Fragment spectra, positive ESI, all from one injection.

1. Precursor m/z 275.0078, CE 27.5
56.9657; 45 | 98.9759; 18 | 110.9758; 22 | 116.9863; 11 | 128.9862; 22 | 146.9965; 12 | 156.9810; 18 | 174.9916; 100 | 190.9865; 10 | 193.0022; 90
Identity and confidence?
Reads as calcium adduct ion (CaC8H11O8+).

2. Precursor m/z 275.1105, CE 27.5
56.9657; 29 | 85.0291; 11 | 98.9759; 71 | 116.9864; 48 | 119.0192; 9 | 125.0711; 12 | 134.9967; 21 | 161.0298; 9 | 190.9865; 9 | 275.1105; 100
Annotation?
By mass alone: 125.0711 C6H9N2O+, 85.0291 C4H5O2+. No formula scored well. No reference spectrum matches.

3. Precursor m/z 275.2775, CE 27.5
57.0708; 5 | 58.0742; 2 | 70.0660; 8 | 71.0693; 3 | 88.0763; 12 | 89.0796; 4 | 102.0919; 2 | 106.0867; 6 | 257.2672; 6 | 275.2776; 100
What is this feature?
Losses from the precursor: H2O to 257.2672. No formula scored well. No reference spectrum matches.

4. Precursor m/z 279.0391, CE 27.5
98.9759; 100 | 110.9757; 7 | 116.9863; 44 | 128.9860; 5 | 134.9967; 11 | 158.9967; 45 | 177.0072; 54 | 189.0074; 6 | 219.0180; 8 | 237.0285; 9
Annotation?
Reads as calcium adduct ion (CaC8H15O8+).

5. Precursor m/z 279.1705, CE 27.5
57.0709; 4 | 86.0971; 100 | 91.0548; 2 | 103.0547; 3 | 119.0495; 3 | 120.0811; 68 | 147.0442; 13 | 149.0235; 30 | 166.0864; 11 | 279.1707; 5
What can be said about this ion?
[M+H]+ of C15H22N2O3; a weak lead is H-Leu-Phe-OH, CC(C)CC(N)C(=O)NC(Cc1ccccc1)C(=O)O or something close to it.
Peak assignments: m/z 86.0971 C5H12N+; m/z 120.0811 C8H10N+; m/z 147.0442 C9H7O2+; m/z 149.0235 C8H5O3+; m/z 166.0864 C9H12NO2+; m/z 279.1707 C15H23N2O3+ precursor
Ranked candidates for C15H22N2O3 [M+H]+: H-Leu-Phe-OH, CC(C)CC(N)C(=O)NC(Cc1ccccc1)C(=O)O: 51%; H-Ile-Phe, CCC(C)C(N)C(=O)NC(Cc1ccccc1)C(=O)O: 6%; something else: 43%

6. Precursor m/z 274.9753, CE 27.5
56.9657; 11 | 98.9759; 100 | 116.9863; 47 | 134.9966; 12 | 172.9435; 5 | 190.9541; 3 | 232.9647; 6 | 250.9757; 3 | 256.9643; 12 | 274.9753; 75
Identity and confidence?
Reads as inorganic or metal-containing ion.

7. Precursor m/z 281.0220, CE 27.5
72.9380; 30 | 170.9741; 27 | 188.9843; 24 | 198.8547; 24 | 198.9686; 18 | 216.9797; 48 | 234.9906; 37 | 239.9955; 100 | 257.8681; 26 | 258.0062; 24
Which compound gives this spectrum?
Reads as inorganic or metal-containing ion.

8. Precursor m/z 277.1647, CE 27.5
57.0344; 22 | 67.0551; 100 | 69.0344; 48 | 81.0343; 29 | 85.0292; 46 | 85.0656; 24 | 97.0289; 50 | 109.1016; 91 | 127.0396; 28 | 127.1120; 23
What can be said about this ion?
By mass alone: 127.1120 C8H15O+, 109.1016 C8H13+. No formula scored well. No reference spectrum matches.

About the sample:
Source given for the study: Perilla frutescens
MS platform: Q Exactive
Project: Reference metabolome of Perilla frutescens, several tissues, redundant spectra removed
